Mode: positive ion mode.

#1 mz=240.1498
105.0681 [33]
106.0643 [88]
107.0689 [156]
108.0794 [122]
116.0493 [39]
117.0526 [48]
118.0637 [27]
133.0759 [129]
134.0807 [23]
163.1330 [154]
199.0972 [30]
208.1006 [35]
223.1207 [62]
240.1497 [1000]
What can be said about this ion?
Composition C15H18N3+; not identified further. A better scan would help confirm this. tR 168 s.

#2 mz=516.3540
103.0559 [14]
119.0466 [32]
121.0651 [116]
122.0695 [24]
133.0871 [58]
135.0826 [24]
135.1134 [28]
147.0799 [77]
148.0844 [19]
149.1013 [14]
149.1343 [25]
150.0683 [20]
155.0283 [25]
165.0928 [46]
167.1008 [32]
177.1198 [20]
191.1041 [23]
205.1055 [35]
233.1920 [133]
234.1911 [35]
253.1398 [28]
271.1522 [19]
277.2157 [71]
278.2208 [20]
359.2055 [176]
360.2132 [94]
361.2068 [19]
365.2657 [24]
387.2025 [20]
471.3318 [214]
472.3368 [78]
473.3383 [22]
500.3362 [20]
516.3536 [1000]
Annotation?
Best ion formula, uncertain: C27H50NO8+. (p = 0.69). tR 400 s.
Annotated peaks: m/z 516.3536 C27H50NO8+ (precursor) | m/z 471.3318 C26H47O7+ (CH3NO lost) | m/z 387.2025 C19H31O8+ (C8H19N lost) | m/z 359.2055 C18H31O7+ (C9H19NO lost) | m/z 277.2157 C18H29O2+ | m/z 271.1522 C14H23O5+ | m/z 205.1055 C9H17O5+ | m/z 147.0799 C10H11O+ | m/z 121.0651 C8H9O+
Structure candidates for C27H46O8 [M+NH4]+, most likely first: CC(C)(C)CC(C)(C)c1ccc(OCCOCCOCCOCCOCCOCCOC=O)cc1 (in silico), p=17% | not listed, p=83%

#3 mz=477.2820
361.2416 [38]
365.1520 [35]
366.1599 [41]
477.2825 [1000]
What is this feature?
Best ion formula, uncertain: C25H42NaO7+. Another ion of the same compound would help confirm this. tR 405 s.

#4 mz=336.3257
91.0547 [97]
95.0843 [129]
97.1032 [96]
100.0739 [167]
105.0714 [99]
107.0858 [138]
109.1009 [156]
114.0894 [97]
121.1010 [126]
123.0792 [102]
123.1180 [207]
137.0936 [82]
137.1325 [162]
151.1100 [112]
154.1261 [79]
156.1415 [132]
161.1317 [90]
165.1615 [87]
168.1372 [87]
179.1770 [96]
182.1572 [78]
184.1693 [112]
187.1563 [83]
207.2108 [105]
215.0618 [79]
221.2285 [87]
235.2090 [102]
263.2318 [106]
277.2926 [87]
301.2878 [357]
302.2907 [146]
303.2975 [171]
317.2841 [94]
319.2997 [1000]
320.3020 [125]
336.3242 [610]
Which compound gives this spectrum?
Tentatively the lipid FA 22:2 amide (C22H41NO, [M+H]+). A better scan would help confirm this. (p = 0.74). tR 445 s.
Annotated peaks: m/z 336.3242 C22H42NO+ (precursor) | m/z 319.2997 C22H39O+ (NH3 lost) | m/z 301.2878 C22H37+ (H2O + NH3 lost) | m/z 207.2108 C15H27+ (C7H15NO lost) | m/z 184.1693 C11H22NO+ (C11H20 lost) | m/z 168.1372 C10H18NO+ (C12H24 lost) | m/z 161.1317 C12H17+ (C10H25NO lost) | m/z 137.1325 C10H17+ (C12H25NO lost) | m/z 121.1010 C9H13+ | m/z 109.1009 C8H13+ | m/z 107.0858 C8H11+ | m/z 91.0547 C7H7+

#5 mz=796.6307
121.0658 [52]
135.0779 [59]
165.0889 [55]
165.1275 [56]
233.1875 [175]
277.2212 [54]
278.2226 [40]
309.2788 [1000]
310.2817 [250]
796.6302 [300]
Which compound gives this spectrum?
Ion C46H86NO9+, likely [M+NH4]+ of C46H82O9; structure open. (p = 0.78). tR 738 s.
Annotated peaks: m/z 796.6302 C46H86NO9+ (precursor) | m/z 309.2788 C20H37O2+ | m/z 165.1275 C11H17O+ | m/z 121.0658 C8H9O+
Structure candidates for C46H82O9 [M+NH4]+, most likely first: CCCCCCCCC=CCCCCCCCC(=O)OCCOCCOCCOCCOCCOCCOCCOc1ccc(CCCCCCCC)cc1 (in silico), p=22% | not listed, p=78%

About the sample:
Sample origin: Cyanobacteria
Instrument: maXis
Study: Cyanobacteria Plate 32 33 34
Tags: cyanobacterial extracts
MassIVE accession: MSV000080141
